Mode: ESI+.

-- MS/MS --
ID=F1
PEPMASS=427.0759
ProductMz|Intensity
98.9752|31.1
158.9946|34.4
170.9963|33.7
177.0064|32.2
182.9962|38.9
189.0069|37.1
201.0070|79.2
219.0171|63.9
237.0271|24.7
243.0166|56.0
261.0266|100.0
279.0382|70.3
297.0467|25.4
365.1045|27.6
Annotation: Ranked ion formulas (unconfirmed): C17H19N2O9S+, score 0.12. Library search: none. Retention 14 s.

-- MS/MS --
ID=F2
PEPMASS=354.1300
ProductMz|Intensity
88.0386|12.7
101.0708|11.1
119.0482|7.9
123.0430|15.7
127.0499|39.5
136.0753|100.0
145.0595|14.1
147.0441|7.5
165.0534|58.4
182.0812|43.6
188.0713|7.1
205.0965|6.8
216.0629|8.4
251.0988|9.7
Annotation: By mass alone: 101.0708 C4H9N2O+, 88.0386 C3H6NO2+. Ranked ion formulas (unconfirmed): C12H24N3O7S+, score 0.13. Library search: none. Retention 31 s.

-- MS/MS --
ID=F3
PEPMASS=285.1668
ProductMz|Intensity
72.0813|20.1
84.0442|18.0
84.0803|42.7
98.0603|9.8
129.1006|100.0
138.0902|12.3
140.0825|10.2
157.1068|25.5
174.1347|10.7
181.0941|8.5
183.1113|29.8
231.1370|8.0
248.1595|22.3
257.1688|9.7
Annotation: By mass alone: 84.0803 C5H10N+, 72.0813 C4H10N+. Often a marker: 84.0803 (lysine or pipecolate immonium); isomers are possible. No confident formula. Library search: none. Retention 39 s.

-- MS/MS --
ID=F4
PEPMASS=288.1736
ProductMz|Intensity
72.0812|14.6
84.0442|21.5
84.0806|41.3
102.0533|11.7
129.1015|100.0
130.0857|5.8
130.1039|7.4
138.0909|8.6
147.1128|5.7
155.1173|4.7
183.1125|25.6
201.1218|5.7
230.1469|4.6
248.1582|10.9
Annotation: By mass alone: 102.0533 C4H8NO2+, 84.0806 C5H10N+, 84.0442 C4H6NO+, 72.0812 C4H10N+. Often a marker: 84.0806 (lysine or pipecolate immonium), 84.0442 (glutamate or glutamine fragment); isomers are possible. Ranked ion formulas (unconfirmed): C13H26N3O2S+, score 0.15. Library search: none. Retention 40 s.

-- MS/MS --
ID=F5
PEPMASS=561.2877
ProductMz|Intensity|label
169.0972|10.9|C8H13N2O2+
186.1242|16.4|
197.0918|19.7|C9H13N2O3+
214.1184|98.6|
215.1370|16.8|C10H19N2O3+
216.0976|19.9|
226.0829|12.9|
244.0922|62.2|
298.1407|14.2|
326.1345|24.3|C14H20N3O6+
343.1611|100.0|
344.1647|21.2|
357.1757|16.1|
456.2414|11.8|C20H34N5O7+
Annotation: C23H41N6O10+; most likely C23H40N6O10 as [M+H]+. No structure assigned. Class: Carboxylic acids and derivatives. This scan alone may not settle the call. Estimated probability 0.89. Retention 76 s.
Candidates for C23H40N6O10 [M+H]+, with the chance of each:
- CCC(C)C(NC(=O)C(CCC(=O)O)NC(=O)C(CC(N)=O)NC(=O)C(N)C(C)C)C(=O)NC(CO)C(=O)O (in silico) (12%)
- something else (88%)

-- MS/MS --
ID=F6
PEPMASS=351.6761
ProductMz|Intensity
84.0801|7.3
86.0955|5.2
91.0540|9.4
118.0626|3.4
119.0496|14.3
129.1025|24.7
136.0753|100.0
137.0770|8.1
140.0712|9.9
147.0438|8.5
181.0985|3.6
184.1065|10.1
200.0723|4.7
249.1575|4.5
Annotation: By mass alone: 140.0712 C7H10NO2+, 86.0955 C5H12N+, 84.0801 C5H10N+. No confident formula. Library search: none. Retention 76 s.

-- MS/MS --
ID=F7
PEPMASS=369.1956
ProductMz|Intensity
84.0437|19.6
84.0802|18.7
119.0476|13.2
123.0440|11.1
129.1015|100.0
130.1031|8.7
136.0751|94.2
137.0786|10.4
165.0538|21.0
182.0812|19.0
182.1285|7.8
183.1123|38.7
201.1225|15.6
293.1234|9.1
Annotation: By mass alone: 84.0802 C5H10N+. Often a marker: 84.0802 (lysine or pipecolate immonium); isomers are possible. No confident formula. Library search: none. Retention 81 s.

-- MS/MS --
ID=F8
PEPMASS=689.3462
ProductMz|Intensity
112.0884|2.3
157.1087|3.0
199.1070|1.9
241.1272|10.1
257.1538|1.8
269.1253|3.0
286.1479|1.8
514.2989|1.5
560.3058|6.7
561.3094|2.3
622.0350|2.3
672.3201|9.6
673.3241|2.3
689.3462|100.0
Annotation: Precursor loses NH3 to 672.3201, C5H7NO3 to 560.3058. Ranked ion formulas (unconfirmed): C32H53N2O14+, score 0.26. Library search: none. Retention 87 s.

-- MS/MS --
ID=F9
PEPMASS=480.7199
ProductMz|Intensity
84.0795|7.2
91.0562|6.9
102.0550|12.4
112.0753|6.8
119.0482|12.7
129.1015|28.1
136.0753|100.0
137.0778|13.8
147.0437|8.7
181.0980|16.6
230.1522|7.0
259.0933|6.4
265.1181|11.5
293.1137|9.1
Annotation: By mass alone: 102.0550 C4H8NO2+, 84.0795 C5H10N+. No confident formula. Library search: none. Retention 98 s.

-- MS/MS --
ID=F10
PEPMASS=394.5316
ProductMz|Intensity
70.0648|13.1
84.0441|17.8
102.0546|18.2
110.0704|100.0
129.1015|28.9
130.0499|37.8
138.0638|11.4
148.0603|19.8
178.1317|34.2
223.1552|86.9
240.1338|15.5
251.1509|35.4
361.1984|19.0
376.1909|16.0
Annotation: By mass alone: 102.0546 C4H8NO2+, 70.0648 C4H8N+. No confident formula. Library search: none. Retention 115 s.

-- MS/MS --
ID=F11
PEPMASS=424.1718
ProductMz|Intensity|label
84.0436|23.0|C4H6NO+
102.0543|54.1|C4H8NO2+
120.0800|100.0|
121.0839|13.0|
129.0657|26.2|C5H9N2O2+
136.0743|30.7|C8H10NO+
166.0859|92.2|C9H12NO2+
167.0819|44.8|C8H11N2O2+
168.0655|16.3|C8H10NO3+
195.0750|21.8|C9H11N2O3+
207.1143|14.9|C16H15+
213.0850|17.6|C9H13N2O4+
231.0976|62.8|
277.1177|29.6|C14H17N2O4+
Annotation: [M+H]+ of C19H25N3O8; a weak lead is Glu-Glu-Phe, NC(CCC(=O)O)C(=O)NC(CCC(=O)O)C(=O)NC(Cc1ccccc1)C(=O)O or something close to it. Class: Polypeptides. Estimated probability 0.65. Retention 118 s.
Candidates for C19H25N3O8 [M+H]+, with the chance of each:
- Glu-Glu-Phe, NC(CCC(=O)O)C(=O)NC(CCC(=O)O)C(=O)NC(Cc1ccccc1)C(=O)O (65%)
- something else (35%)

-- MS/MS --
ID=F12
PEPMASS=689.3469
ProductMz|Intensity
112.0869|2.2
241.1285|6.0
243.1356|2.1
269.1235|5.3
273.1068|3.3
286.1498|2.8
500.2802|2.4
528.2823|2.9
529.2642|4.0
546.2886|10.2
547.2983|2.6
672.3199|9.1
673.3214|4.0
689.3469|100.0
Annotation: Precursor loses NH3 to 672.3199. Ranked ion formulas (unconfirmed): C32H53N2O14+, score 0.21; C38H49N4O8+, score 0.09. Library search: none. Retention 134 s.

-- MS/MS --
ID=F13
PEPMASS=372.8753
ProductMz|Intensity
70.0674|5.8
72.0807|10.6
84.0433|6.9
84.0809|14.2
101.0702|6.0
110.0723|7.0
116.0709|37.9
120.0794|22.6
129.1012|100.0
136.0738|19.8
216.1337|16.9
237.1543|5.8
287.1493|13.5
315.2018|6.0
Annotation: By mass alone: 116.0709 C5H10NO2+, 101.0702 C4H9N2O+, 84.0809 C5H10N+, 72.0807 C4H10N+. No confident formula. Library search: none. Retention 156 s.

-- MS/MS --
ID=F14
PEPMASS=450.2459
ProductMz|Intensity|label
86.0966|23.8|C5H12N+
112.0865|21.8|C5H10N3+
115.0852|17.5|C5H11N2O+
120.0796|20.9|
136.0739|21.5|C8H10NO+
143.1178|41.6|C7H15N2O+
157.1078|37.5|C6H13N4O+
219.1333|19.3|
229.1201|18.0|
240.1458|23.5|
286.1504|32.0|
303.1768|48.9|
433.2206|27.1|C20H29N6O5+
450.2455|100.0|precursor
Annotation: [M+H]+ of C20H31N7O5; a weak lead is Arg-Gln-Phe, NC(=O)CCC(NC(=O)C(N)CCCN=C(N)N)C(=O)NC(Cc1ccccc1)C(=O)O or something close to it. Class: Polypeptides. Estimated probability 0.69. Retention 160 s.
Candidates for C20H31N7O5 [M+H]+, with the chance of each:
- Arg-Gln-Phe, NC(=O)CCC(NC(=O)C(N)CCCN=C(N)N)C(=O)NC(Cc1ccccc1)C(=O)O (69%)
- something else (31%)

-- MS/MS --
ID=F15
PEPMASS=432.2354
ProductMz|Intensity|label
70.0647|12.2|C4H8N+
110.0703|11.7|C5H8N3+
112.0853|11.7|C5H10N3+
120.0799|38.2|
129.0999|11.3|
173.1288|19.9|C8H17N2O2+
185.1021|13.0|C7H13N4O2+
245.1319|16.0|
287.1511|100.0|C15H19N4O2+
288.1514|12.9|
304.1749|28.1|C15H22N5O2+
321.2044|13.5|
404.2445|11.9|
415.2104|11.3|C20H27N6O4+
Annotation: Tentative composition C20H30N7O4+. Another ion of the same compound would help confirm this. Estimated probability 0.75. Retention 161 s.

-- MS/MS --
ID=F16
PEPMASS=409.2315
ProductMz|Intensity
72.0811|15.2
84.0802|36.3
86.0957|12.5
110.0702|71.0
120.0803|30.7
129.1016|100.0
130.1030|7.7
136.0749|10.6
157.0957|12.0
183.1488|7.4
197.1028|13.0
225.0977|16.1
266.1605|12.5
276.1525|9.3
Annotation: By mass alone: 86.0957 C5H12N+, 84.0802 C5H10N+, 72.0811 C4H10N+. Often a marker: 84.0802 (lysine or pipecolate immonium); isomers are possible. Ranked ion formulas (unconfirmed): C21H33N2O6+, score 0.12. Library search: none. Retention 161 s.

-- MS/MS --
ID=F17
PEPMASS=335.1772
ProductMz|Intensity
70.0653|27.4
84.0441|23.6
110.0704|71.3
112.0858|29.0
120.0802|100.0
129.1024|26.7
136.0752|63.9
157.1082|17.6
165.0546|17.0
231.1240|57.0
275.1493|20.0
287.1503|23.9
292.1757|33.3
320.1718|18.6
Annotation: By mass alone: 70.0653 C4H8N+. Often a marker: 70.0653 (proline immonium); isomers are possible. No confident formula. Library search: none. Retention 165 s.

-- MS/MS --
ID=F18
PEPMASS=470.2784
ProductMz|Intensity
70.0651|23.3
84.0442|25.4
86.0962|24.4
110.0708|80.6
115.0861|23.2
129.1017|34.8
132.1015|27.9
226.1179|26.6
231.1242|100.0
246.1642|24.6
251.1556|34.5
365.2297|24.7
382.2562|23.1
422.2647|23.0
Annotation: By mass alone: 115.0861 C5H11N2O+, 86.0962 C5H12N+, 70.0651 C4H8N+. Often a marker: 86.0962 (leucine or isoleucine immonium), 70.0651 (proline immonium); isomers are possible. No confident formula. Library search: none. Retention 169 s.

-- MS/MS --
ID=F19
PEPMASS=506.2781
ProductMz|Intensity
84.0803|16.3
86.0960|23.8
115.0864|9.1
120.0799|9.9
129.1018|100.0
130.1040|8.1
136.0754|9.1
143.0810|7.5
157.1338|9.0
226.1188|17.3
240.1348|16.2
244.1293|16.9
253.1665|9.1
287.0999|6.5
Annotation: By mass alone: 115.0864 C5H11N2O+, 86.0960 C5H12N+, 84.0803 C5H10N+. Often a marker: 86.0960 (leucine or isoleucine immonium), 84.0803 (lysine or pipecolate immonium); isomers are possible. No confident formula. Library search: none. Retention 176 s.

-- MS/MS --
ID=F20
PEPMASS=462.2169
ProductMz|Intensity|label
86.0959|51.1|C5H12N+
110.0708|100.0|C5H8N3+
120.0821|36.1|
129.1014|68.5|
136.0753|87.6|C8H10NO+
166.0845|17.2|
187.1087|16.5|
201.1261|17.5|C14H17O+
207.0872|22.7|
252.1107|24.8|
253.1658|19.8|
284.1012|16.0|
301.1277|40.0|
433.1814|27.0|
Annotation: Tentative composition C21H33N3NaO7+. Another ion of the same compound would help confirm this. Estimated probability 0.86. Retention 176 s.

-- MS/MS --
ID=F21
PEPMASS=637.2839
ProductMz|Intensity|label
110.0703|29.6|C5H8N3+
129.1018|32.9|
132.1015|30.5|C6H14NO2+
217.1346|23.7|
219.1340|49.0|
221.1393|24.5|C11H17N4O+
230.1139|25.1|
235.1191|26.9|
245.1290|26.4|
316.1649|24.8|
350.1723|49.6|
361.2348|25.6|
379.2457|100.0|
635.3523|34.7|
Annotation: C28H41N6O11+; most likely C28H40N6O11 as [M+H]+. No structure assigned. Class: Polypeptides. This scan alone may not settle the call. Estimated probability 0.90. Retention 179 s.

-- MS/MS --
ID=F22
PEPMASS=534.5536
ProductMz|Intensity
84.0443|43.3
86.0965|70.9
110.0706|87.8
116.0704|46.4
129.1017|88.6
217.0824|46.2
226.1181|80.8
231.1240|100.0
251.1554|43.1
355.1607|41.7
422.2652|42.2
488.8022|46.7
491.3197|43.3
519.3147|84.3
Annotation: By mass alone: 116.0704 C5H10NO2+, 86.0965 C5H12N+, 84.0443 C4H6NO+. Often a marker: 86.0965 (leucine or isoleucine immonium), 84.0443 (glutamate or glutamine fragment); isomers are possible. No confident formula. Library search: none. Retention 181 s.

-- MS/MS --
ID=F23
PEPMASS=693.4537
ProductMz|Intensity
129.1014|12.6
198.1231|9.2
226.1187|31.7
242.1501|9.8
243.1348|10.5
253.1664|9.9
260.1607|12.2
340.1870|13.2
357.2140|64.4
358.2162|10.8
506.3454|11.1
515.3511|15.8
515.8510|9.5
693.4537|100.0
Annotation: No confident formula. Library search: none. Retention 181 s.

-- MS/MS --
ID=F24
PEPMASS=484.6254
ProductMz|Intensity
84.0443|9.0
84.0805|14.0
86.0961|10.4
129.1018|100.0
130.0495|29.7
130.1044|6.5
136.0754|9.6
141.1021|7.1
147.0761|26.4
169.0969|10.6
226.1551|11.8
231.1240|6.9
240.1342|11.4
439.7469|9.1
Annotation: By mass alone: 86.0961 C5H12N+, 84.0805 C5H10N+, 84.0443 C4H6NO+. No confident formula. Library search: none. Retention 184 s.

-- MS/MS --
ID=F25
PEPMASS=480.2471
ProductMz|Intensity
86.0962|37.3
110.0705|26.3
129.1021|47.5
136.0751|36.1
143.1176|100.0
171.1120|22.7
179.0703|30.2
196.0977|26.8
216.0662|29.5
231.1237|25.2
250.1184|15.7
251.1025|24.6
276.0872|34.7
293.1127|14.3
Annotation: By mass alone: 86.0962 C5H12N+. Often a marker: 86.0962 (leucine or isoleucine immonium); isomers are possible. No confident formula. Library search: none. Retention 189 s.

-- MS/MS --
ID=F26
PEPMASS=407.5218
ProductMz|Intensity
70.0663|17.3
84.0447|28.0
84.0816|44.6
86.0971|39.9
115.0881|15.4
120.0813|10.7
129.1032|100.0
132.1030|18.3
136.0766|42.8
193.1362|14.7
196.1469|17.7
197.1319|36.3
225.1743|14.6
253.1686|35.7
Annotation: By mass alone: 86.0971 C5H12N+, 84.0816 C5H10N+, 84.0447 C4H6NO+, 70.0663 C4H8N+. Often a marker: 86.0971 (leucine or isoleucine immonium), 84.0816 (lysine or pipecolate immonium), 84.0447 (glutamate or glutamine fragment); isomers are possible. No confident formula. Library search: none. Retention 194 s.

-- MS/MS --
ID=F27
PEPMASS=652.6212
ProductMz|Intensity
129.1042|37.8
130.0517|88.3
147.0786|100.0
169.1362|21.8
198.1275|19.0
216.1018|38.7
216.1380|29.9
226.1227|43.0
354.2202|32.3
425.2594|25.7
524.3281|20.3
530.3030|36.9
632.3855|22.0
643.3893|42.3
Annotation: No confident formula. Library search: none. Retention 195 s.

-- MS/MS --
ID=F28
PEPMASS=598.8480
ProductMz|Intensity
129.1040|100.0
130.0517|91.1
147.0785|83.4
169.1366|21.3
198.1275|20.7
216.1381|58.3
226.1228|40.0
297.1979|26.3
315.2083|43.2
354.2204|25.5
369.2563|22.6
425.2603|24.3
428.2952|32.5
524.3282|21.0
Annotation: No confident formula. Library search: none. Retention 195 s.

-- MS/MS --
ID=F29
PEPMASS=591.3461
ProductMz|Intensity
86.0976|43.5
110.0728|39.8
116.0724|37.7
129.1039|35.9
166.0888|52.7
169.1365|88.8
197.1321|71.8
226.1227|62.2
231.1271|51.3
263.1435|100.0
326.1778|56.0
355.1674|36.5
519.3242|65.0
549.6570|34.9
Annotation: By mass alone: 86.0976 C5H12N+. Often a marker: 86.0976 (leucine or isoleucine immonium); isomers are possible. No confident formula. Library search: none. Retention 195 s.

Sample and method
Organism: Mus musculus
Instrument: impact
Method: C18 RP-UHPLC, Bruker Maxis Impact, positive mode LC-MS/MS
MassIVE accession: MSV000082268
